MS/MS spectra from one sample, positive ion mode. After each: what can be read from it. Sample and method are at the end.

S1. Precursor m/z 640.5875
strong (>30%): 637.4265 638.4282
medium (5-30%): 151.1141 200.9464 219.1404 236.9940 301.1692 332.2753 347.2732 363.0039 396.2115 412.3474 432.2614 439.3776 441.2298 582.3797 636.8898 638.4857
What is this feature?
Ion formula probably C39H78NO5+. Retention time: 10.6 min.

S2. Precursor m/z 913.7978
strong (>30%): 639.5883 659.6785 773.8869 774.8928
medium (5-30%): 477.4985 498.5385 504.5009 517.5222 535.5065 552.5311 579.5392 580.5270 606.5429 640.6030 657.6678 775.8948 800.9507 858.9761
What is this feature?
Ion formula probably C58H106NO6+. What was isolated is the M+1 isotope of that ion. Retention time: 11.4 min.

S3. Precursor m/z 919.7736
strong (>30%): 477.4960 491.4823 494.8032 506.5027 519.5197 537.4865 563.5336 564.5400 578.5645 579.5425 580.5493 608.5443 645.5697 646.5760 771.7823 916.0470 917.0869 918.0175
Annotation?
Ion formula probably C60H103O6+. Retention time: 11.4 min.

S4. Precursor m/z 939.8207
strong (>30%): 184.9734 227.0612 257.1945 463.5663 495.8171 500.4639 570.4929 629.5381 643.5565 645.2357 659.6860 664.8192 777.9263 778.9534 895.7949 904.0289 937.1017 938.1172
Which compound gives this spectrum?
Ion formula probably C60H108NO6+. What was isolated is the M+1 isotope of that ion. Retention time: 11.6 min.

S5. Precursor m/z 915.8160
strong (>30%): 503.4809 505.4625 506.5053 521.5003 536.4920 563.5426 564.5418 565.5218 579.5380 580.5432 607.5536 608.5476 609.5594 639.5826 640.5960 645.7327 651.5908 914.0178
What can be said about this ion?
Ion formula probably C58H108NO6+. What was isolated is the M+1 isotope of that ion. Retention time: 11.6 min.

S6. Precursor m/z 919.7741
strong (>30%): 591.5433 [C42H71O+] 592.5491 678.6243 918.0222
medium (5-30%): 263.2531 503.4888 518.4777 531.4929 537.4879 [C34H65O4+] 559.5030 [C37H67O3+] 560.4988 579.5363 [C37H71O4+] 607.5376 [C42H71O2+] 608.5607 613.5329 639.5863 677.6180 [C47H81O2+] 679.6213 [C43H83O5+]
What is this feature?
Ion formula probably C60H103O6+. Retention time: 12.1 min.

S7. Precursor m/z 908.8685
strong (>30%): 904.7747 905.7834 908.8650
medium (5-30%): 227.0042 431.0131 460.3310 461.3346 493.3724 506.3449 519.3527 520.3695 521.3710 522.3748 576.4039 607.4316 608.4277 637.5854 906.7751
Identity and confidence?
Ion formula probably C57H114NO6+. Retention time: 12.3 min.

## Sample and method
Sample origin: Cyanobacteria
Acquired on: maXis
Preparation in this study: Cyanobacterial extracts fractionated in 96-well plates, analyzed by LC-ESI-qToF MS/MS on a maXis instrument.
Sample: method: LC-ESI-qToF MS/MS, maXis
Title: Cyanobacteria
MassIVE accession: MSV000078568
